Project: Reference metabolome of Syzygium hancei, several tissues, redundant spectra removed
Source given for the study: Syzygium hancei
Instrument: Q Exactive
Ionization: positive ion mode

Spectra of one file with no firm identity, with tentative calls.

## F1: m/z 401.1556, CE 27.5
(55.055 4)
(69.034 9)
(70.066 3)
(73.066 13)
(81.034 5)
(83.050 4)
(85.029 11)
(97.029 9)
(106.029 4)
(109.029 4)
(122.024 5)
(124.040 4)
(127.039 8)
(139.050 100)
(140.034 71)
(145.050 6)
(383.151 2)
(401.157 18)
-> Fragments with one fitting formula: 145.050 C6H9O4+, 140.034 C6H6NO3+, 139.050 C6H7N2O2+, 127.039 C6H7O3+, 97.029 C5H5O2+. Formula candidates: C17H25N2O9+, score 0.47.

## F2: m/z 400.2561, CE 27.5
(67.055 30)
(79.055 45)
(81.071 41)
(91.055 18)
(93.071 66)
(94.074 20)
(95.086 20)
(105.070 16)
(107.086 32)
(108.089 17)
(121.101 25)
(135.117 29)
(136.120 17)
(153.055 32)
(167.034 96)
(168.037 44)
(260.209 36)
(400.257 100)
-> Fragments with one fitting formula: 153.055 C8H9O3+, 135.117 C10H15+, 121.101 C9H13+, 107.086 C8H11+, 105.070 C8H9+, 95.086 C7H11+, 93.071 C7H9+, 91.055 C7H7+. Possible markers: 91.055 (benzyl or tropylium).

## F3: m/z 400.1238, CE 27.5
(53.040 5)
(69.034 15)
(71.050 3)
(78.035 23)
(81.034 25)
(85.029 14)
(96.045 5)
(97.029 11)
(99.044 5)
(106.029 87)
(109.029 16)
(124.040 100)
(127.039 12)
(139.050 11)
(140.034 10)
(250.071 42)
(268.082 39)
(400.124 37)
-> Tentative composition C17H22NO10+. Confidence 0.81.
Peaks:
- m/z 53.040 C4H5+
- m/z 69.034 C4H5O+
- m/z 78.035 C5H4N+
- m/z 81.034 C5H5O+
- m/z 85.029 C4H5O2+
- m/z 96.045 C5H6NO+
- m/z 97.029 C5H5O2+
- m/z 99.044 C5H7O2+
- m/z 106.029 C6H4NO+
- m/z 109.029 C6H5O2+
- m/z 124.040 C6H6NO2+
- m/z 127.039 C6H7O3+
- m/z 140.034 C6H6NO3+
- m/z 250.071 C12H12NO5+
- m/z 268.082 C12H14NO6+
- m/z 400.124 C17H22NO10+ precursor

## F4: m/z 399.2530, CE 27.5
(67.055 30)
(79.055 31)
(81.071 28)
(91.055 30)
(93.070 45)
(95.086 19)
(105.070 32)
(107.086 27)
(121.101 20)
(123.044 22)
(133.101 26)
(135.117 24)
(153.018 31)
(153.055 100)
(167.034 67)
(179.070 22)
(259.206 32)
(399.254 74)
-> [M+H]+ of C25H34O4; a weak lead is CCC=CCC=CCC=CCC=CCCCCC(=O)c1c(O)cc(OC)cc1O or something close to it. Confidence 0.51.
Chance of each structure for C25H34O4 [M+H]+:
- CCC=CCC=CCC=CCC=CCCCCC(=O)c1c(O)cc(OC)cc1O, p=0.34
- none of these, p=0.66
Peaks:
- m/z 67.055 C5H7+
- m/z 79.055 C6H7+
- m/z 81.071 C6H9+
- m/z 91.055 C7H7+
- m/z 93.070 C7H9+
- m/z 95.086 C7H11+
- m/z 105.070 C8H9+
- m/z 107.086 C8H11+
- m/z 121.101 C9H13+
- m/z 123.044 C7H7O2+
- m/z 133.101 C10H13+
- m/z 135.117 C10H15+
- m/z 153.018 C7H5O4+
- m/z 153.055 C8H9O3+
- m/z 167.034 C8H7O4+
- m/z 179.070 C10H11O3+
- m/z 259.206 C18H27O+
- m/z 399.254 C25H35O4+ precursor

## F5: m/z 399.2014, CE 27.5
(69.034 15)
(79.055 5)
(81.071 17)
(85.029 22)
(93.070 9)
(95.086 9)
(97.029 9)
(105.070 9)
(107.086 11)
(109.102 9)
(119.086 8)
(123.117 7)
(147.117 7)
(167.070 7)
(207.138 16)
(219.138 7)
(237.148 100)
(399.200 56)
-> Likely formula C20H30O8 ([M+H]+, ion C20H31O8+). Confidence 0.82.
Peaks:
- m/z 69.034 C4H5O+
- m/z 79.055 C6H7+
- m/z 81.071 C6H9+
- m/z 85.029 C4H5O2+
- m/z 93.070 C7H9+
- m/z 95.086 C7H11+
- m/z 97.029 C5H5O2+
- m/z 105.070 C8H9+
- m/z 107.086 C8H11+
- m/z 109.102 C8H13+
- m/z 119.086 C9H11+
- m/z 123.117 C9H15+
- m/z 147.117 C11H15+
- m/z 167.070 C9H11O3+
- m/z 207.138 C13H19O2+
- m/z 219.138 C14H19O2+
- m/z 237.148 C14H21O3+
- m/z 399.200 C20H31O8+ precursor

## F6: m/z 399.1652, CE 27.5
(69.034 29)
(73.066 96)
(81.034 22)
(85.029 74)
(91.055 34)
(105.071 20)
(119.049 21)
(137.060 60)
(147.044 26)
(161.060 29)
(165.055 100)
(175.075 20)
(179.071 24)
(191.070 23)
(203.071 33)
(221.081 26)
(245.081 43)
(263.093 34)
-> Likely formula C19H26O9 ([M+H]+, ion C19H27O9+). Confidence 0.83.
Peaks:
- m/z 69.034 C4H5O+
- m/z 73.066 C4H9O+
- m/z 81.034 C5H5O+
- m/z 85.029 C4H5O2+
- m/z 91.055 C7H7+
- m/z 105.071 C8H9+
- m/z 119.049 C8H7O+
- m/z 137.060 C8H9O2+
- m/z 147.044 C9H7O2+
- m/z 161.060 C10H9O2+
- m/z 165.055 C9H9O3+
- m/z 175.075 C11H11O2+
- m/z 179.071 C10H11O3+
- m/z 191.070 C11H11O3+
- m/z 203.071 C12H11O3+
- m/z 221.081 C12H13O4+
- m/z 263.093 C14H15O5+

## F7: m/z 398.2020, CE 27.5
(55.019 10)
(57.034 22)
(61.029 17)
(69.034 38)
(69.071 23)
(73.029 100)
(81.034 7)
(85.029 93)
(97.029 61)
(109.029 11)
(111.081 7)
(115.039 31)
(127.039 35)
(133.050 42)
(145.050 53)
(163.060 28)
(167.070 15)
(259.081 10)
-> [M+NH4]+ of C16H28O10; a weak lead is C=C(C)CCOC1OC(COC2OCC(O)C(O)C2O)C(O)C(O)C1O or something close to it. Likely class: Fatty Acyls. Confidence 0.52.
Peaks:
- m/z 55.019 C3H3O+
- m/z 57.034 C3H5O+
- m/z 61.029 C2H5O2+
- m/z 69.034 C4H5O+
- m/z 69.071 C5H9+
- m/z 73.029 C3H5O2+
- m/z 81.034 C5H5O+
- m/z 85.029 C4H5O2+
- m/z 97.029 C5H5O2+
- m/z 109.029 C6H5O2+
- m/z 111.081 C7H11O+
- m/z 115.039 C5H7O3+
- m/z 127.039 C6H7O3+
- m/z 133.050 C5H9O4+
- m/z 145.050 C6H9O4+
- m/z 163.060 C6H11O5+
- m/z 167.070 C9H11O3+

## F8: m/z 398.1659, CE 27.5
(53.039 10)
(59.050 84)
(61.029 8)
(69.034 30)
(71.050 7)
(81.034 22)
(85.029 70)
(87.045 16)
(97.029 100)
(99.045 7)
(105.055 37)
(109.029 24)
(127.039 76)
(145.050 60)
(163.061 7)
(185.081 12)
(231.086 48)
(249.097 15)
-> Likely formula C15H24O11 ([M+NH4]+, ion C15H28NO11+). Confidence 0.89.
Peaks:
- m/z 53.039 C4H5+
- m/z 59.050 C3H7O+
- m/z 61.029 C2H5O2+
- m/z 69.034 C4H5O+
- m/z 71.050 C4H7O+
- m/z 81.034 C5H5O+
- m/z 85.029 C4H5O2+
- m/z 87.045 C4H7O2+
- m/z 97.029 C5H5O2+
- m/z 99.045 C5H7O2+
- m/z 105.055 C4H9O3+
- m/z 109.029 C6H5O2+
- m/z 127.039 C6H7O3+
- m/z 145.050 C6H9O4+
- m/z 163.061 C6H11O5+
- m/z 185.081 C9H13O4+
- m/z 231.086 C10H15O6+
- m/z 249.097 C10H17O7+

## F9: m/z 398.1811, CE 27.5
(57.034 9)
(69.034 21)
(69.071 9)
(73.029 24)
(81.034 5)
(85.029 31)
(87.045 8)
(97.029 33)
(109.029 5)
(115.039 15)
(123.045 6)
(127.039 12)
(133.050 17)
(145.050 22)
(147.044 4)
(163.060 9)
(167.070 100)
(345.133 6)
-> Tentative composition C19H28NO8+. Confidence 0.81.
Peaks:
- m/z 57.034 C3H5O+
- m/z 69.034 C4H5O+
- m/z 69.071 C5H9+
- m/z 73.029 C3H5O2+
- m/z 81.034 C5H5O+
- m/z 85.029 C4H5O2+
- m/z 87.045 C4H7O2+
- m/z 97.029 C5H5O2+
- m/z 109.029 C6H5O2+
- m/z 115.039 C5H7O3+
- m/z 123.045 C7H7O2+
- m/z 127.039 C6H7O3+
- m/z 133.050 C5H9O4+
- m/z 145.050 C6H9O4+
- m/z 147.044 C9H7O2+
- m/z 163.060 C6H11O5+
- m/z 167.070 C9H11O3+

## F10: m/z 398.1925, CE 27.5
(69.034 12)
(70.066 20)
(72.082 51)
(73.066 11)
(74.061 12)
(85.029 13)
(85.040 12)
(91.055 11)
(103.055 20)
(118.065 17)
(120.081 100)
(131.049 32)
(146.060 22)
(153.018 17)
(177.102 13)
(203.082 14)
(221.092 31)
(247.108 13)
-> Fragments with one fitting formula: 120.081 C8H10N+, 118.065 C8H8N+, 103.055 C8H7+, 85.029 C4H5O2+. Possible markers: 120.081 (phenylalanine immonium).

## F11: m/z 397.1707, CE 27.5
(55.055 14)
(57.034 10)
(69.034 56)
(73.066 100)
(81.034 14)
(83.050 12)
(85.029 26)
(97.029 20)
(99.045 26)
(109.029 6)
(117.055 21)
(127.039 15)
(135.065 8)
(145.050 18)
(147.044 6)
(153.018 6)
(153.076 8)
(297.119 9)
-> Likely formula C16H28O11 ([M+H]+, ion C16H29O11+). Confidence 0.72.
Peaks:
- m/z 55.055 C4H7+
- m/z 57.034 C3H5O+
- m/z 69.034 C4H5O+
- m/z 73.066 C4H9O+
- m/z 81.034 C5H5O+
- m/z 83.050 C5H7O+
- m/z 85.029 C4H5O2+
- m/z 97.029 C5H5O2+
- m/z 99.045 C5H7O2+
- m/z 109.029 C6H5O2+
- m/z 117.055 C5H9O3+
- m/z 127.039 C6H7O3+
- m/z 135.065 C5H11O4+
- m/z 145.050 C6H9O4+
- m/z 147.044 C9H7O2+
- m/z 153.018 C7H5O4+
- m/z 153.076 C5H13O5+
- m/z 297.119 C11H21O9+

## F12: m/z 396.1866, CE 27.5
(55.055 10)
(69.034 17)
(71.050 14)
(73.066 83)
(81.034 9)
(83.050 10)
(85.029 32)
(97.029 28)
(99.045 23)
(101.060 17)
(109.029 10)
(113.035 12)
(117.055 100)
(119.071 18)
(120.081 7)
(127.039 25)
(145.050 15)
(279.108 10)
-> Likely formula C16H26O10 ([M+NH4]+, ion C16H30NO10+). Confidence 0.78.
Peaks:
- m/z 55.055 C4H7+
- m/z 69.034 C4H5O+
- m/z 71.050 C4H7O+
- m/z 73.066 C4H9O+
- m/z 81.034 C5H5O+
- m/z 83.050 C5H7O+
- m/z 85.029 C4H5O2+
- m/z 97.029 C5H5O2+
- m/z 99.045 C5H7O2+
- m/z 101.060 C5H9O2+
- m/z 109.029 C6H5O2+
- m/z 117.055 C5H9O3+
- m/z 119.071 C5H11O3+
- m/z 127.039 C6H7O3+
- m/z 145.050 C6H9O4+
- m/z 279.108 C11H19O8+

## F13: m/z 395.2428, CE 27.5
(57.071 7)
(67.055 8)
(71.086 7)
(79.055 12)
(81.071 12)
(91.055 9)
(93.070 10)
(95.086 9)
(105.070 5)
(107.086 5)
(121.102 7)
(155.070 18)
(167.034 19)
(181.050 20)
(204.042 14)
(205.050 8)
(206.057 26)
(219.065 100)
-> Tentative composition C22H35O6+. Confidence 0.83.
Peaks:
- m/z 57.071 C4H9+
- m/z 67.055 C5H7+
- m/z 71.086 C5H11+
- m/z 79.055 C6H7+
- m/z 81.071 C6H9+
- m/z 91.055 C7H7+
- m/z 93.070 C7H9+
- m/z 95.086 C7H11+
- m/z 105.070 C8H9+
- m/z 107.086 C8H11+
- m/z 121.102 C9H13+
- m/z 155.070 C8H11O3+
- m/z 167.034 C8H7O4+
- m/z 181.050 C9H9O4+
- m/z 204.042 C11H8O4+•
- m/z 205.050 C11H9O4+
- m/z 206.057 C11H10O4+•

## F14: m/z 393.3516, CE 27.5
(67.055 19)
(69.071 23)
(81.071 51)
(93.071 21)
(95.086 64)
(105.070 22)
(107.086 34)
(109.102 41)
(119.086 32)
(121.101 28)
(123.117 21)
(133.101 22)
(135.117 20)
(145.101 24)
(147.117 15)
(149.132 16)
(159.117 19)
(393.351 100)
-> Tentative composition C29H45+. Confidence 0.86.
Peaks:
- m/z 67.055 C5H7+
- m/z 69.071 C5H9+
- m/z 81.071 C6H9+
- m/z 93.071 C7H9+
- m/z 95.086 C7H11+
- m/z 105.070 C8H9+
- m/z 107.086 C8H11+
- m/z 109.102 C8H13+
- m/z 119.086 C9H11+
- m/z 121.101 C9H13+
- m/z 123.117 C9H15+
- m/z 133.101 C10H13+
- m/z 135.117 C10H15+
- m/z 145.101 C11H13+
- m/z 147.117 C11H15+
- m/z 149.132 C11H17+
- m/z 159.117 C12H15+
- m/z 393.351 C29H45+ precursor

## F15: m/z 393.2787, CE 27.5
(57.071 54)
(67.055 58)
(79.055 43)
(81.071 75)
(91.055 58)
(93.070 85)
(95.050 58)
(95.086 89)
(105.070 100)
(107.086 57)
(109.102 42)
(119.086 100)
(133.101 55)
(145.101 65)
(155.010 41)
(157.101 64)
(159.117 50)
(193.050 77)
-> Likely formula C27H36O2 ([M+H]+, ion C27H37O2+). Confidence 0.72.
Chance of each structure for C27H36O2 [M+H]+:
- 3-hydroxy-10'-apo-alpha-carotenal, CC(C=CC=O)=CC=CC=C(C)C=CC=C(C)C=CC1C(C)=CC(O)CC1(C)C, p=0.37
- none of these, p=0.63
Peaks:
- m/z 57.071 C4H9+
- m/z 67.055 C5H7+
- m/z 79.055 C6H7+
- m/z 81.071 C6H9+
- m/z 91.055 C7H7+
- m/z 93.070 C7H9+
- m/z 95.050 C6H7O+
- m/z 95.086 C7H11+
- m/z 105.070 C8H9+
- m/z 107.086 C8H11+
- m/z 109.102 C8H13+
- m/z 119.086 C9H11+
- m/z 133.101 C10H13+
- m/z 145.101 C11H13+
- m/z 157.101 C12H13+
- m/z 159.117 C12H15+

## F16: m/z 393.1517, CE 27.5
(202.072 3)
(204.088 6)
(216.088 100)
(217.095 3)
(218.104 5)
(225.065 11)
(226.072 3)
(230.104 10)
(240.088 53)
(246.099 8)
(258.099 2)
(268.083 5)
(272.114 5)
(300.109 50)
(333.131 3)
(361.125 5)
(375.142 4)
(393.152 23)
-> [M+H]+ of C16H20N6O6; best candidate, uncertain: COC(=O)NC(C(=O)OC)C(O)Cc1c(C)nc2n(C)c3nc[nH]c3c(=O)n12. Confidence 0.66.
Chance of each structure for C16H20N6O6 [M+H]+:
- COC(=O)NC(C(=O)OC)C(O)Cc1c(C)nc2n(C)c3nc[nH]c3c(=O)n12, p=0.66
- COC(=O)NC(CC(O)c1c(C)nc2n(C)c3nc[nH]c3c(=O)n12)C(=O)OC (in silico), p=0.03
- none of these, p=0.31
Peaks:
- m/z 204.088 C9H10N5O+
- m/z 216.088 C10H10N5O+
- m/z 225.065 C11H7N5O+•
- m/z 230.104 C11H12N5O+
- m/z 240.088 C12H10N5O+
- m/z 246.099 C11H12N5O2+
- m/z 272.114 C13H14N5O2+
- m/z 300.109 C14H14N5O3+ (C2H7NO3 lost)
- m/z 361.125 C15H17N6O5+ (CH4O lost)
- m/z 375.142 C16H19N6O5+ (H2O lost)
- m/z 393.152 C16H21N6O6+ precursor

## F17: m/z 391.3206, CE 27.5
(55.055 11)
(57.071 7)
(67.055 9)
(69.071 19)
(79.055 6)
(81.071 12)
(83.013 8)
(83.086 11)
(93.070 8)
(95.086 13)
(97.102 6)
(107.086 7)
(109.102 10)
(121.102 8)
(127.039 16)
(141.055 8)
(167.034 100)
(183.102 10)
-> Fragments with one fitting formula: 141.055 C7H9O3+, 127.039 C6H7O3+, 121.102 C9H13+, 109.102 C8H13+, 107.086 C8H11+, 97.102 C7H13+, 95.086 C7H11+, 93.070 C7H9+, 83.086 C6H11+.

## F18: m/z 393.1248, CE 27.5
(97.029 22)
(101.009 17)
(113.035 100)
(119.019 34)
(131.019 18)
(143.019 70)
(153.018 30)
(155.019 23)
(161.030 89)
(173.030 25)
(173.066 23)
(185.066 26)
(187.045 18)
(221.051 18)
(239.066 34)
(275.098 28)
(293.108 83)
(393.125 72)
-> Fragments with one fitting formula: 113.035 C4H5N2O2+, 97.029 C5H5O2+.

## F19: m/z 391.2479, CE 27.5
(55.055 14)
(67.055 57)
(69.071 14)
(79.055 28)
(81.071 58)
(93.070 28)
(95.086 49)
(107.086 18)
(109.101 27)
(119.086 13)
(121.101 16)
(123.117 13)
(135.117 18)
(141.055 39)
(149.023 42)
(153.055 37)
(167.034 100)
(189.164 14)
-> Tentative composition C23H35O5+. The call may need more than this one scan. Confidence 0.72.
Peaks:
- m/z 55.055 C4H7+
- m/z 67.055 C5H7+
- m/z 69.071 C5H9+
- m/z 79.055 C6H7+
- m/z 81.071 C6H9+
- m/z 93.070 C7H9+
- m/z 95.086 C7H11+
- m/z 107.086 C8H11+
- m/z 109.101 C8H13+
- m/z 119.086 C9H11+
- m/z 121.101 C9H13+
- m/z 123.117 C9H15+
- m/z 135.117 C10H15+
- m/z 141.055 C7H9O3+
- m/z 149.023 C8H5O3+
- m/z 153.055 C8H9O3+
- m/z 167.034 C8H7O4+
- m/z 189.164 C14H21+

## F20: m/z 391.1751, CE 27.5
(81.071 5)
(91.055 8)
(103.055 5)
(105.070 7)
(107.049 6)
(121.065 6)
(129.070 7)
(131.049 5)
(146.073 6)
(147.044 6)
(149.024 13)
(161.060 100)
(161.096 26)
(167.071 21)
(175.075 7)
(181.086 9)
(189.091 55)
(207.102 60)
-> Likely formula C21H26O7 ([M+H]+, ion C21H27O7+). Confidence 0.81.
Peaks:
- m/z 81.071 C6H9+
- m/z 91.055 C7H7+
- m/z 103.055 C8H7+
- m/z 105.070 C8H9+
- m/z 107.049 C7H7O+
- m/z 121.065 C8H9O+
- m/z 129.070 C10H9+
- m/z 131.049 C9H7O+
- m/z 147.044 C9H7O2+
- m/z 149.024 C8H5O3+
- m/z 161.060 C10H9O2+
- m/z 161.096 C11H13O+
- m/z 167.071 C9H11O3+
- m/z 175.075 C11H11O2+
- m/z 181.086 C10H13O3+
- m/z 189.091 C12H13O2+
- m/z 207.102 C12H15O3+

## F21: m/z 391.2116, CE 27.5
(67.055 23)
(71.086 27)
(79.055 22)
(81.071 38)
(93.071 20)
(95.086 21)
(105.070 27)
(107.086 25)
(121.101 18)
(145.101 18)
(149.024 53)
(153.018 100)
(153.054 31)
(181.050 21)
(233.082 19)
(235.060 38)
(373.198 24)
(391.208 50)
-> Formula candidates: C22H31O6+, score 0.87. Assuming C22H31O6+: main product ions: 235.060 C12H11O5+, 233.082 C13H13O4+, 181.050 C9H9O4+, 153.054 C8H9O3+, 153.018 C7H5O4+, 149.024 C8H5O3+, 145.101 C11H13+, 121.101 C9H13+, 107.086 C8H11+, 105.070 C8H9+, 95.086 C7H11+, 93.071 C7H9+, 81.071 C6H9+, 79.055 C6H7+, 71.086 C5H11+, 67.055 C5H7+.

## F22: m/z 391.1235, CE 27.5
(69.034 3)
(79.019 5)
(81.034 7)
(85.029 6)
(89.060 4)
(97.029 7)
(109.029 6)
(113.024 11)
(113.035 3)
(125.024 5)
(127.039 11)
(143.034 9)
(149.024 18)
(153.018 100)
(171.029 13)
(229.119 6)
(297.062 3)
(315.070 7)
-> [M+H]+ of C16H22O11; a weak lead is CC(O)COC1OC(COC(=O)c2cc(O)c(O)c(O)c2)C(O)C(O)C1O or something close to it. Confidence 0.52.
Chance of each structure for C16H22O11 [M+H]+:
- CC(O)COC1OC(COC(=O)c2cc(O)c(O)c(O)c2)C(O)C(O)C1O, p=0.21
- CC(CO)OC1OC(COC(=O)c2cc(O)c(O)c(O)c2)C(O)C(O)C1O (in silico), p=0.05
- none of these, p=0.74
Peaks:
- m/z 79.019 C5H3O+
- m/z 81.034 C5H5O+
- m/z 85.029 C4H5O2+
- m/z 97.029 C5H5O2+
- m/z 109.029 C6H5O2+
- m/z 113.024 C5H5O3+
- m/z 125.024 C6H5O3+
- m/z 127.039 C6H7O3+
- m/z 143.034 C6H7O4+
- m/z 149.024 C8H5O3+
- m/z 153.018 C7H5O4+
- m/z 171.029 C7H7O5+

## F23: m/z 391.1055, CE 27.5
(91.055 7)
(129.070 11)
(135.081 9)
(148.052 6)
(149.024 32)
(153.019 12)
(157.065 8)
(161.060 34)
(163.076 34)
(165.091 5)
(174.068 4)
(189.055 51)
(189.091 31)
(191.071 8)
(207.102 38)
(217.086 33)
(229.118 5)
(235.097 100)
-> Fragments with one fitting formula: 135.081 C9H11O+, 129.070 C10H9+, 91.055 C7H7+. Formula candidates: C19H20ClN2O5+, score 0.38; C16H23O9S+, score 0.16.

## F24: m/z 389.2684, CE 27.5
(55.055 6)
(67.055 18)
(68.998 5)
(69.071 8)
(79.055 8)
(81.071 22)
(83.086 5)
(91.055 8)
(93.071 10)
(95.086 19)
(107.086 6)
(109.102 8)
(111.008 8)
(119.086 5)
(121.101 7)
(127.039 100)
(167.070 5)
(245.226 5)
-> Likely formula C24H36O4 ([M+H]+, ion C24H37O4+). Confidence 0.86.
Chance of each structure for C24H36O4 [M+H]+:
- CCCCCC=CCC=CCCCCCCCC(=O)Cc1cc(O)cc(=O)o1 (in silico), p=0.17
- 1-(2,4,6-trihydroxyphenyl)octadeca-9,12-dien-1-one, CCCCCC=CCC=CCCCCCCCC(=O)c1c(O)cc(O)cc1O, p=0.13
- none of these, p=0.70
Peaks:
- m/z 55.055 C4H7+
- m/z 67.055 C5H7+
- m/z 68.998 C3HO2+
- m/z 69.071 C5H9+
- m/z 79.055 C6H7+
- m/z 81.071 C6H9+
- m/z 83.086 C6H11+
- m/z 91.055 C7H7+
- m/z 93.071 C7H9+
- m/z 95.086 C7H11+
- m/z 107.086 C8H11+
- m/z 109.102 C8H13+
- m/z 111.008 C5H3O3+
- m/z 119.086 C9H11+
- m/z 121.101 C9H13+
- m/z 127.039 C6H7O3+
- m/z 167.070 C9H11O3+
- m/z 245.226 C18H29+

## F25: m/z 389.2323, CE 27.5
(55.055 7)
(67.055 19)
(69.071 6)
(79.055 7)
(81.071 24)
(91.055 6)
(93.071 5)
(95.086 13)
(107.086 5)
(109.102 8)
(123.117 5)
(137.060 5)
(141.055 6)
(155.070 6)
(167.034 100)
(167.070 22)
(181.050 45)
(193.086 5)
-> Tentative composition C23H33O5+. Confidence 0.83.
Peaks:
- m/z 55.055 C4H7+
- m/z 67.055 C5H7+
- m/z 69.071 C5H9+
- m/z 79.055 C6H7+
- m/z 81.071 C6H9+
- m/z 91.055 C7H7+
- m/z 93.071 C7H9+
- m/z 95.086 C7H11+
- m/z 107.086 C8H11+
- m/z 109.102 C8H13+
- m/z 123.117 C9H15+
- m/z 137.060 C8H9O2+
- m/z 141.055 C7H9O3+
- m/z 155.070 C8H11O3+
- m/z 167.034 C8H7O4+
- m/z 167.070 C9H11O3+
- m/z 181.050 C9H9O4+
- m/z 193.086 C11H13O3+
